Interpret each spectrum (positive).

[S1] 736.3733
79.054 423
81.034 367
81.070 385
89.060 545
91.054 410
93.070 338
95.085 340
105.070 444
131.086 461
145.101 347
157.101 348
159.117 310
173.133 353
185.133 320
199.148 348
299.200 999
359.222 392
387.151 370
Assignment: Best ion formula, uncertain: C34H58NO16+. (p = 0.53). tR 5.5 min.
Fragment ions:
  m/z 79.054 C6H7+
  m/z 81.034 C5H5O+
  m/z 81.070 C6H9+
  m/z 89.060 C4H9O2+
  m/z 91.054 C7H7+
  m/z 93.070 C7H9+
  m/z 95.085 C7H11+
  m/z 105.070 C8H9+
  m/z 131.086 C10H11+
  m/z 145.101 C11H13+
  m/z 157.101 C12H13+
  m/z 159.117 C12H15+
  m/z 173.133 C13H17+
  m/z 185.133 C14H17+
  m/z 199.148 C15H19+
  m/z 299.200 C20H27O2+
  m/z 359.222 C22H31O4+
  m/z 387.151 C17H25NO9+•

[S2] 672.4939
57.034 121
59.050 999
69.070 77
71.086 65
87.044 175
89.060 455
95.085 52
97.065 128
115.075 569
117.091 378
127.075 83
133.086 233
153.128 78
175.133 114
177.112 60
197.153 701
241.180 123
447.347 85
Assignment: By mass alone: 153.128 C10H17O+, 127.075 C7H11O2+, 117.091 C6H13O2+, 115.075 C6H11O2+, 97.065 C6H9O+, 95.085 C7H11+, 89.060 C4H9O2+, 87.044 C4H7O2+, 71.086 C5H11+, 69.070 C5H9+, 59.050 C3H7O+, 57.034 C3H5O+. Formula: undetermined. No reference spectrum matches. tR 5.6 min.

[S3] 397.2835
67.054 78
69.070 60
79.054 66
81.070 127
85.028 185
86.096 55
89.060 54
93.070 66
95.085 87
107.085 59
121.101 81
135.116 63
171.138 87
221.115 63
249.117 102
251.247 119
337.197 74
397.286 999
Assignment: Best ion formula, uncertain: C25H37N2O2+. Another ion of the same compound would help confirm this. (p = 0.61). tR 5.7 min.
Fragment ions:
  m/z 67.054 C5H7+
  m/z 69.070 C5H9+
  m/z 79.054 C6H7+
  m/z 81.070 C6H9+
  m/z 85.028 C4H5O2+
  m/z 86.096 C5H12N+
  m/z 93.070 C7H9+
  m/z 95.085 C7H11+
  m/z 107.085 C8H11+
  m/z 121.101 C9H13+
  m/z 135.116 C10H15+
  m/z 171.138 C10H19O2+
  m/z 251.247 C16H31N2+
  m/z 397.286 precursor

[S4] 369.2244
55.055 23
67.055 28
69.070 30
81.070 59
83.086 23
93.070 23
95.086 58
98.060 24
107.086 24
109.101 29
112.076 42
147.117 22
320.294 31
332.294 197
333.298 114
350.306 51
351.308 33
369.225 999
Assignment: Best ion formula, uncertain: C18H34NaO6+. This spectrum alone may not be enough to confirm it. tR 6.6 min.

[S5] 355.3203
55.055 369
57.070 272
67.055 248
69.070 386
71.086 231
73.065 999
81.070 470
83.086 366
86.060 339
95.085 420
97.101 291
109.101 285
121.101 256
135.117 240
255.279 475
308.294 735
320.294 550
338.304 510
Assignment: By mass alone: 135.117 C10H15+, 121.101 C9H13+, 109.101 C8H13+, 97.101 C7H13+, 95.085 C7H11+, 86.060 C4H8NO+, 83.086 C6H11+, 81.070 C6H9+, 73.065 C4H9O+, 71.086 C5H11+, 69.070 C5H9+, 67.055 C5H7+, 57.070 C4H9+, 55.055 C4H7+. Formula: undetermined. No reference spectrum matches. tR 7.4 min.

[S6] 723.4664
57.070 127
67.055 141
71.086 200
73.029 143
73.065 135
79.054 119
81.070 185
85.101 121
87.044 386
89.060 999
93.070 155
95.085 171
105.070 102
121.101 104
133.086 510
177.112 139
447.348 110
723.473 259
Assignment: Tentative formulas, best first: C40H67O11+ 0.71. Top candidate: [M+H]+ of C40H66O11. If C40H67O11+: fragment formulas: 447.348 C28H47O4+, 121.101 C9H13+, 105.070 C8H9+, 95.085 C7H11+, 93.070 C7H9+, 87.044 C4H7O2+, 85.101 C6H13+, 81.070 C6H9+, 79.054 C6H7+, 73.065 C4H9O+, 73.029 C3H5O2+, 71.086 C5H11+, 67.055 C5H7+, 57.070 C4H9+. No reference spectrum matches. tR 7.5 min.

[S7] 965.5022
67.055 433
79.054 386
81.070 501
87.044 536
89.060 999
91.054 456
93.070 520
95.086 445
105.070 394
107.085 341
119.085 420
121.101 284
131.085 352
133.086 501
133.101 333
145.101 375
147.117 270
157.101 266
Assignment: By mass alone: 157.101 C12H13+, 147.117 C11H15+, 145.101 C11H13+, 131.085 C10H11+, 121.101 C9H13+, 119.085 C9H11+, 107.085 C8H11+, 105.070 C8H9+, 95.086 C7H11+, 93.070 C7H9+, 91.054 C7H7+, 89.060 C4H9O2+, 87.044 C4H7O2+, 81.070 C6H9+, 79.054 C6H7+, 67.055 C5H7+. Formula: undetermined. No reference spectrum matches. tR 7.6 min.

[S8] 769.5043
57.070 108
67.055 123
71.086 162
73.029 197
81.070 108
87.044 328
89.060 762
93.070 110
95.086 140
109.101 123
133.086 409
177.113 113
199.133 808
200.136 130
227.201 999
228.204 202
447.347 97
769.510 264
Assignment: By mass alone: 109.101 C8H13+, 95.086 C7H11+, 93.070 C7H9+, 89.060 C4H9O2+, 87.044 C4H7O2+, 81.070 C6H9+, 73.029 C3H5O2+, 71.086 C5H11+, 67.055 C5H7+, 57.070 C4H9+. Formula: undetermined. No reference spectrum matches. tR 7.8 min.

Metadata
Organism: Homo sapiens
Instrument: Q Exactive
Study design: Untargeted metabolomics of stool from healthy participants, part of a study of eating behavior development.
Material: stool
Clinical group: healthy
Extract: ethanol-water (9:1)
Method: C18 RP-UHPLC, Q Exactive, positive mode
Study: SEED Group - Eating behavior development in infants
